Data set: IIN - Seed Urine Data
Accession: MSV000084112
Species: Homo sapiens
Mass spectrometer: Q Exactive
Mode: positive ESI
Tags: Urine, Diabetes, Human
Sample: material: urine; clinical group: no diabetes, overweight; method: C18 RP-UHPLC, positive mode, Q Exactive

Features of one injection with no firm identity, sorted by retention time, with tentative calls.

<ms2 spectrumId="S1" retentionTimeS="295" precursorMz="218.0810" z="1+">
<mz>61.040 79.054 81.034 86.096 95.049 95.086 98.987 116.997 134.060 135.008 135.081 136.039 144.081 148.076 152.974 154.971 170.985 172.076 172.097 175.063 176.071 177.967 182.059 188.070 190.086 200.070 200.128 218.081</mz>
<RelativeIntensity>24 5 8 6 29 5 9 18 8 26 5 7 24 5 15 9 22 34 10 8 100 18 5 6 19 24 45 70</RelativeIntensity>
<ann>"" "C6H7+" "C5H5O+" "" "C6H7O+" "" "" "" "C8H8NO+ (loss of C4H4O2)" "" "C9H11O+ (loss of C3HNO2)" "C7H6NO2+ (loss of C5H6O)" "C10H10N+ (loss of C2H2O3)" "C9H10NO+ (loss of C3H2O2)" "" "" "" "C11H10NO+ (loss of CH2O2)" "" "" "C10H10NO2+ (loss of C2H2O)" "" "C12H8NO+ (loss of 2 H2O)" "" "C11H12NO2+ (loss of CO)" "C12H10NO2+ (loss of H2O)" "" "precursor"</ann>
</ms2>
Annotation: Tentative composition C12H12NO3+. The call may need more than this one scan.

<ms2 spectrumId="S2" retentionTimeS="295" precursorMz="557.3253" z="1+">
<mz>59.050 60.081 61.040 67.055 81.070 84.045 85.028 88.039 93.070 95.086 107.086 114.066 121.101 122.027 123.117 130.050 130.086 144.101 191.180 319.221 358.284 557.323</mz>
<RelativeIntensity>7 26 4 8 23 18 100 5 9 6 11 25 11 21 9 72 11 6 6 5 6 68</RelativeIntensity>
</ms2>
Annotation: By mass alone: 130.086 C6H12NO2+, 130.050 C5H8NO3+, 123.117 C9H15+, 121.101 C9H13+, 114.066 C4H8N3O+, 107.086 C8H11+, 95.086 C7H11+, 93.070 C7H9+, 88.039 C3H6NO2+, 85.028 C4H5O2+, 84.045 C4H6NO+, 81.070 C6H9+, 67.055 C5H7+, 60.081 C3H10N+, 59.050 C3H7O+. Often a marker: 85.028 (the acylcarnitine marker), 84.045 (glutamate or glutamine fragment); isomers are possible. No confident formula. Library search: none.

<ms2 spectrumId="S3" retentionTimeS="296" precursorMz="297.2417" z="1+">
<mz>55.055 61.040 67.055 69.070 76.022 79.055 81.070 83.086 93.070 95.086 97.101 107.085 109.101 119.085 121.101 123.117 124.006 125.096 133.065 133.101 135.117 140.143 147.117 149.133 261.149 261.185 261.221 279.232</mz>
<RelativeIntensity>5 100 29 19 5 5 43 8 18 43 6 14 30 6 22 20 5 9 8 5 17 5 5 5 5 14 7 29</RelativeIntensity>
<ann>"C4H7+" "" "C5H7+" "C5H9+" "" "C6H7+" "C6H9+" "C6H11+" "C7H9+" "C7H11+" "C7H13+" "C8H11+" "C8H13+" "C9H11+" "C9H13+" "C9H15+" "" "C8H13O+" "C9H9O+" "C10H13+" "C10H15+" "" "C11H15+" "C11H17+" "" "" "C18H29O+ (loss of 2 H2O)" "C18H31O2+ (loss of H2O)"</ann>
</ms2>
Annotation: Tentative composition C18H33O3+.

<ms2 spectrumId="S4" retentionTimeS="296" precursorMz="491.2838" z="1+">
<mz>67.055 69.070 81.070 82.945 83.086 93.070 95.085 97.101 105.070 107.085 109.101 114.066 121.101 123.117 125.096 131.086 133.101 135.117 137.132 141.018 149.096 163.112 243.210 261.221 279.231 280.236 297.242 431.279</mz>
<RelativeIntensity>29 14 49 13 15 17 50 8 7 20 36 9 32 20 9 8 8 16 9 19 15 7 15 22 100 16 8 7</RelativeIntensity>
<ann>"C5H7+" "C5H9+" "C6H9+" "" "C6H11+" "C7H9+" "C7H11+" "C7H13+" "C8H9+" "C8H11+" "C8H13+" "" "C9H13+" "C9H15+" "C8H13O+" "C10H11+" "C10H13+" "C10H15+" "C10H17+" "C6H5O4+" "C10H13O+" "C11H15O+" "C18H27+" "C18H29O+" "C18H31O2+" "" "C18H33O3+" ""</ann>
</ms2>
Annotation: Likely formula C24H42O10 ([M+H]+, ion C24H43O10+).
Possible structures for C24H42O10 [M+H]+ (probability): 9-Hydroxy-10-O-glucuronoside-12Z-octadecenoate, CCCCCC=CCC(OC1OC(C(=O)O)C(O)C(O)C1O)C(O)CCCCCCCC(=O)O 10%; 12-Hydroxy-13-O-glucuronoside-octadec-9Z-enoate, CCCCCC(O)C(CC=CCCCCCCCC(=O)O)OC1OC(C(=O)O)C(O)C(O)C1O 8%; 12-O-Glucuronoside-13-hydroxyoctadec-9Z-enoate, CCCCCC(OC1OC(C(=O)O)C(O)C(O)C1O)C(O)CC=CCCCCCCCC(=O)O 8%; other 74%

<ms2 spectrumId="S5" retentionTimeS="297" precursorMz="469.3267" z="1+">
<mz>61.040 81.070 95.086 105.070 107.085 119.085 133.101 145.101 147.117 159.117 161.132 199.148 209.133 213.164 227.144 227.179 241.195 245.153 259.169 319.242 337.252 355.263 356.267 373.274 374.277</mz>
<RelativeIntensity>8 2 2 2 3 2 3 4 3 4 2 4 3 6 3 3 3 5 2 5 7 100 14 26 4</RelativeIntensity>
<ann>"" "" "" "" "" "" "" "" "" "C12H15+" "" "C15H19+" "" "C16H21+" "" "" "" "C16H21O2+" "" "C24H31+" "C24H33O+" "C24H35O2+" "" "C24H37O3+ (loss of CH8N2O3)" ""</ann>
</ms2>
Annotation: Likely formula C25H41NO6 ([M+NH4]+, ion C25H45N2O6+).
Possible structures for C25H41NO6 [M+NH4]+ (probability): CC(CCC(=O)O)C1CCC2C3C(O)CC4CC(OC(N)=O)CCC4(C)C3CC(O)C12C (in silico) 22%; other 78%

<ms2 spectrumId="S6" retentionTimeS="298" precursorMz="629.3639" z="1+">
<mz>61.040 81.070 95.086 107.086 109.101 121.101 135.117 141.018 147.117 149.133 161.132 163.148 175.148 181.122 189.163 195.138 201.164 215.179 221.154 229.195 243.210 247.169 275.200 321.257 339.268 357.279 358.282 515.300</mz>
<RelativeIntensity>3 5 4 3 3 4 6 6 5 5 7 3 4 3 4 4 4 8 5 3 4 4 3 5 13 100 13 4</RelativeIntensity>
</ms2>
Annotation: By mass alone: 161.132 C12H17+, 149.133 C11H17+, 135.117 C10H15+, 81.070 C6H9+. Formula candidates: C31H53N2O11+ 0.18. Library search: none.

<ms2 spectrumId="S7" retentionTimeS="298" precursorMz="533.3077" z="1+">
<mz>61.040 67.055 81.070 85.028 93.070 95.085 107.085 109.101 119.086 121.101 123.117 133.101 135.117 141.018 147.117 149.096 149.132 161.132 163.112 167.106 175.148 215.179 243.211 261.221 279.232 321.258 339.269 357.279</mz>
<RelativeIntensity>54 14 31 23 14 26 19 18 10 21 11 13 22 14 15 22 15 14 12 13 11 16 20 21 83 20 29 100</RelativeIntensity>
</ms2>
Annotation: By mass alone: 163.112 C11H15O+, 161.132 C12H17+, 149.132 C11H17+, 149.096 C10H13O+, 147.117 C11H15+, 141.018 C6H5O4+, 135.117 C10H15+, 133.101 C10H13+, 123.117 C9H15+, 121.101 C9H13+, 119.086 C9H11+, 109.101 C8H13+, 107.085 C8H11+, 95.085 C7H11+, 93.070 C7H9+, 85.028 C4H5O2+, 81.070 C6H9+, 67.055 C5H7+. Formula candidates: C25H45N2O10+ 0.33. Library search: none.

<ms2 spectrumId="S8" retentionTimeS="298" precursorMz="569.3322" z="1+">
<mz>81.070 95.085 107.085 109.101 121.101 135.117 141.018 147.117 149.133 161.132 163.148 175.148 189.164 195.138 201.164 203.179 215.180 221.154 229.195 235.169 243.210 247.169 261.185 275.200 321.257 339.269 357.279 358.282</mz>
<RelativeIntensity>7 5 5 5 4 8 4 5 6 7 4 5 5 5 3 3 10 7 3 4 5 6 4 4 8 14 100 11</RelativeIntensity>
<ann>"C6H9+" "C7H11+" "C8H11+" "C8H13+" "C9H13+" "C10H15+" "C6H5O4+" "C11H15+" "C11H17+" "C12H17+" "" "C13H19+" "C14H21+" "C12H19O2+" "" "" "C16H23+" "C14H21O2+" "" "" "C18H27+" "C16H23O2+" "" "C18H27O2+" "" "C24H35O+" "C24H37O2+" ""</ann>
</ms2>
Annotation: Likely CC(CCC(=O)O)C1CCC2C3C(O)CC4CC(OC5OC(C(=O)O)C(O)C(O)C5O)CCC4(C)C3CCC12C or a close isomer (C30H48O10, [M+H]+).

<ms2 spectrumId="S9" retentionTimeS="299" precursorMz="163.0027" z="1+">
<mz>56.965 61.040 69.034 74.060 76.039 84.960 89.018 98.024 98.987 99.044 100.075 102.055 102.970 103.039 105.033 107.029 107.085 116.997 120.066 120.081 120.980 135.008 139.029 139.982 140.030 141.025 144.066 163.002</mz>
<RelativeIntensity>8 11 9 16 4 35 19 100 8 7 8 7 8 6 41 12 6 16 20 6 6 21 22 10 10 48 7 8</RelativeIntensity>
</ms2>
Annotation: Precursor loses CO to 135.008, CH2O2 to 116.997. By mass alone: 98.024 C4H4NO2+. No confident formula. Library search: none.

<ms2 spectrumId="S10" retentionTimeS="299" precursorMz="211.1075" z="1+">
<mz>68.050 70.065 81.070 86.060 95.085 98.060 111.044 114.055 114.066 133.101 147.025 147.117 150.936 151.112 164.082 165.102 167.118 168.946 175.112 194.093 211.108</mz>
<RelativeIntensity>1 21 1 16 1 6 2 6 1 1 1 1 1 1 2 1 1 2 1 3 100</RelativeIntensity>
<ann>"C4H6N+" "C4H8N+" "C6H9+" "C4H8NO+" "" "C5H8NO+" "C6H7O2+" "C5H8NO2+ (loss of C5H7NO)" "" "" "" "" "" "" "" "" "" "" "" "" "precursor"</ann>
</ms2>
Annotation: Tentatively Cyclic-Pro-hyp, O=C1C2CC(O)CN2C(=O)C2CCCN12 or a related isomer (C10H14N2O3, [M+H]+). Class: Carboxylic acids and derivatives.
Possible structures for C10H14N2O3 [M+H]+ (probability): Cyclic-Pro-hyp, O=C1C2CC(O)CN2C(=O)C2CCCN12 61%; other 39%

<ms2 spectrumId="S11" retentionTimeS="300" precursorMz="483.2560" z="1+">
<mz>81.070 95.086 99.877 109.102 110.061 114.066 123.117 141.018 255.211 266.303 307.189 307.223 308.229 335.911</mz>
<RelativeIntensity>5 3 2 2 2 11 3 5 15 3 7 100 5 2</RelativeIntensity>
<ann>"C6H9+" "" "" "" "" "" "" "C6H5O4+" "C19H27+" "" "" "C17H32NaO3+" "" ""</ann>
</ms2>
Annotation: Likely formula C23H40O9 ([M+Na]+, ion C23H40NaO9+). Another ion of the same compound would help confirm this.

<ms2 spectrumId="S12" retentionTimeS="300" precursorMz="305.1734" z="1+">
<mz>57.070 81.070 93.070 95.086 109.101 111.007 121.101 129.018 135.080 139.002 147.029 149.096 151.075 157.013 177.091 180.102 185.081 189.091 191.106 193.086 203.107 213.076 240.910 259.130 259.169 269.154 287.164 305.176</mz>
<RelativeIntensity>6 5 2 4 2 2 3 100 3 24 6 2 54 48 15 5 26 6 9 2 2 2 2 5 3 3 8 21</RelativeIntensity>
<ann>"C4H9+" "C6H9+" "" "" "" "" "" "C5H5O4+" "" "" "" "" "C9H11O2+" "" "C11H13O2+" "" "C9H13O4+" "C12H13O2+" "C12H15O2+" "" "" "" "" "" "" "" "C18H23O3+ (loss of H2O)" "precursor"</ann>
</ms2>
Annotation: Tentative composition C18H25O4+. This scan alone may not settle the call.

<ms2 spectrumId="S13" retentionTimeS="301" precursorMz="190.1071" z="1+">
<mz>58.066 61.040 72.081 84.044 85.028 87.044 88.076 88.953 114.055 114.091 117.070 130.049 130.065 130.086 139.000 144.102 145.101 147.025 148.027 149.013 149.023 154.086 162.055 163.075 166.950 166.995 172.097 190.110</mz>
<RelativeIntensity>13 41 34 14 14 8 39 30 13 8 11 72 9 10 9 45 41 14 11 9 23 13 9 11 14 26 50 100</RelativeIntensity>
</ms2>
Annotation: Precursor loses H2O to 172.097, 2 H2O to 154.086, CH2O2 to 144.102, C5H8O4 to 58.066. By mass alone: 172.097 C8H14NO3+, 144.102 C7H14NO2+, 130.049 C5H8NO3+, 114.055 C5H8NO2+, 88.076 C4H10NO+, 87.044 C4H7O2+, 85.028 C4H5O2+, 84.044 C4H6NO+, 72.081 C4H10N+, 58.066 C3H8N+. Often a marker: 84.044 (glutamate or glutamine fragment); isomers are possible. No confident formula. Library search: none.

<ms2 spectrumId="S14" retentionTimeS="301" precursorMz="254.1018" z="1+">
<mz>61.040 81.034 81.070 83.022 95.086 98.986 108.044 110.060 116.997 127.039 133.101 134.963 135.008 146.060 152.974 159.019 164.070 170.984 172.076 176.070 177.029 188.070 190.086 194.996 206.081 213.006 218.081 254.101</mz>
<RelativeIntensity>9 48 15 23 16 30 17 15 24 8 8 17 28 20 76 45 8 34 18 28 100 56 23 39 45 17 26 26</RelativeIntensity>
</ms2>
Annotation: Likely calcium adduct ion: CaC6H20N3O5+.

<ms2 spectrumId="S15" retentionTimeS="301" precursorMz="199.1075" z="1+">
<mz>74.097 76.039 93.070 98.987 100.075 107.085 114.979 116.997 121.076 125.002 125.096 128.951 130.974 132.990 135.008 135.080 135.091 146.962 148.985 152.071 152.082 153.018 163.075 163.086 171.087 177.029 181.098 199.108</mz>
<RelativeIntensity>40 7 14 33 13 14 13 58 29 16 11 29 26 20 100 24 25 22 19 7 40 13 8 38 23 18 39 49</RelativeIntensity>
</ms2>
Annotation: Tentative composition C9H15N2O3+. This scan alone may not settle the call. Much of the strong signal is not assigned to this ion.

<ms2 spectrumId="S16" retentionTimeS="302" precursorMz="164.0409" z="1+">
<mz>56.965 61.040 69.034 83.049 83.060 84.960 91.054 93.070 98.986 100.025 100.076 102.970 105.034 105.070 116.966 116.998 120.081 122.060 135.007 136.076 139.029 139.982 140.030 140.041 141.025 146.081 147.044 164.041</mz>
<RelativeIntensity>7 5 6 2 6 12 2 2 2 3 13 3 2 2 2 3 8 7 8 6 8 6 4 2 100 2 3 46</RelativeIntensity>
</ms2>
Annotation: No confident formula. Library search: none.

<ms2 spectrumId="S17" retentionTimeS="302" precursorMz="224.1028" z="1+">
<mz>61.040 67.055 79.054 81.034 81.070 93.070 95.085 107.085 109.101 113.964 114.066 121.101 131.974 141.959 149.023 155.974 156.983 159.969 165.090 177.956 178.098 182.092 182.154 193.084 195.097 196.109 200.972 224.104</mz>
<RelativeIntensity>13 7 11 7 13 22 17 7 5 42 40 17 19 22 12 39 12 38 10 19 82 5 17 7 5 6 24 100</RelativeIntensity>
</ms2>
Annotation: Tentative composition C10H14N3O3+. The call may need more than this one scan.

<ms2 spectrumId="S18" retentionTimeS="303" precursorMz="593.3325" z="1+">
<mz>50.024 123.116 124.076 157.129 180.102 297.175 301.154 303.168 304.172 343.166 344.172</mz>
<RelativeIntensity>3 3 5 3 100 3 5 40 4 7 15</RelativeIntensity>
<ann>"" "" "C7H10NO+" "" "C10H14NO2+" "" "C17H21N2O3+" "" "" "C19H23N2O4+" "C19H24N2O4+•"</ann>
</ms2>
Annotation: [M+H]+ of C33H44N4O6; best candidate, uncertain: Urobilinogen, CCC1=C(C)C(Cc2[nH]c(Cc3[nH]c(CC4NC(=O)C(C)=C4CC)c(C)c3CCC(=O)O)c(CCC(=O)O)c2C)NC1=O. Class: Tetrapyrroles and derivatives.
Possible structures for C33H44N4O6 [M+H]+ (probability): Urobilinogen, CCC1=C(C)C(Cc2[nH]c(Cc3[nH]c(CC4NC(=O)C(C)=C4CC)c(C)c3CCC(=O)O)c(CCC(=O)O)c2C)NC1=O 69%; CCC1=C(C)C(Cc2[nH]c(Cc3[nH]c(CC4NC(=O)C(CC)=C4C)c(C)c3CCC(=O)O)c(CCC(=O)O)c2C)NC1=O 6%; other 25%

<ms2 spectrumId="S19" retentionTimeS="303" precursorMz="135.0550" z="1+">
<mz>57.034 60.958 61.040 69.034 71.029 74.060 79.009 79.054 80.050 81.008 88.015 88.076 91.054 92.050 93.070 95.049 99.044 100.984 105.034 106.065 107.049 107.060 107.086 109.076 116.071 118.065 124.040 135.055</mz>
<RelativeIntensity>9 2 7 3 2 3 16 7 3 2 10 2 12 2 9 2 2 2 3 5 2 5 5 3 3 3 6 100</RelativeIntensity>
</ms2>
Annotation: Tentative composition C7H7N2O+.
